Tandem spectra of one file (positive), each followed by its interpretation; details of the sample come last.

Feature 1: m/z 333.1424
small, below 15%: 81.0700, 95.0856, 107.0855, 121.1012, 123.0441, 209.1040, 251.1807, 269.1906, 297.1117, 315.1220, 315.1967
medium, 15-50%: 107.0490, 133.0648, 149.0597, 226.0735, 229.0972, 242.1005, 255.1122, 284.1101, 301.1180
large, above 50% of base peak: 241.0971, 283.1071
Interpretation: Likely formula C17H20N2O5 ([M+H]+, ion C17H21N2O5+). Eluted at 3.0 min.
Annotated peaks: m/z 301.1180 C16H17N2O4+ loss of CH4O; m/z 283.1071 C16H15N2O3+ loss of CH6O2; m/z 255.1122 C15H15N2O2+ loss of C2H6O3; m/z 241.0971 C14H13N2O2+ loss of C3H8O3; m/z 229.0972 C13H13N2O2+; m/z 226.0735 C13H10N2O2+•; m/z 209.1040 C11H15NO3+•; m/z 149.0597 C9H9O2+; m/z 133.0648 C9H9O+; m/z 123.0441 C7H7O2+; m/z 107.0855 C8H11+; m/z 107.0490 C7H7O+; m/z 95.0856 C7H11+; m/z 81.0700 C6H9+

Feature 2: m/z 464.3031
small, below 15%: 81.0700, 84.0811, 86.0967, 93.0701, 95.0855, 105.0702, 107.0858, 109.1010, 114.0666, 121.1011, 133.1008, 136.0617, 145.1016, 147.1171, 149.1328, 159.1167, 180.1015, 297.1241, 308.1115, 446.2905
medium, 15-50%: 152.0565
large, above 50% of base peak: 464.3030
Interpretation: Best ion formula, uncertain: C26H42NO6+. Another ion of the same compound would help confirm this. Eluted at 3.3 min.
Annotated peaks: m/z 464.3030 C26H42NO6+ precursor; m/z 446.2905 C26H40NO5+ loss of H2O; m/z 308.1115 C15H18NO6+; m/z 180.1015 C10H14NO2+; m/z 159.1167 C12H15+; m/z 149.1328 C11H17+; m/z 147.1171 C11H15+; m/z 145.1016 C11H13+; m/z 109.1010 C8H13+; m/z 107.0858 C8H11+; m/z 105.0702 C8H9+; m/z 95.0855 C7H11+; m/z 93.0701 C7H9+; m/z 86.0967 C5H12N+; m/z 84.0811 C5H10N+; m/z 81.0700 C6H9+

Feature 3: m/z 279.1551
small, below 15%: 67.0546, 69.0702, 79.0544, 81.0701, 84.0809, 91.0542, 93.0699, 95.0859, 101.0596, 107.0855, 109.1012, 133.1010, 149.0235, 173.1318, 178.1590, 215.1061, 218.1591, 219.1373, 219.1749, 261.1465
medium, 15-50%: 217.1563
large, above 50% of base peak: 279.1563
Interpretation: Low-mass fragments fit 109.1012 C8H13+, 107.0855 C8H11+, 95.0859 C7H11+, 93.0699 C7H9+, 84.0809 C5H10N+, 81.0701 C6H9+, 79.0544 C6H7+, 69.0702 C5H9+, 67.0546 C5H7+. Formula: undetermined. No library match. Eluted at 3.4 min.

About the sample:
Organism or sample type: Mus musculus
Instrument: Q Exactive
Preparation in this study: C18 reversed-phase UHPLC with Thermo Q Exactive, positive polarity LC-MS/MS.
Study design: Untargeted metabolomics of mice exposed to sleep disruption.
Run details: strain: C57BL/6N; treatment: sleep disruption (group not specified); method: C18 reversed-phase UHPLC, positive mode, Q Exactive
Project: ONR MouseStudy
Keywords: Sleep disruption
Repository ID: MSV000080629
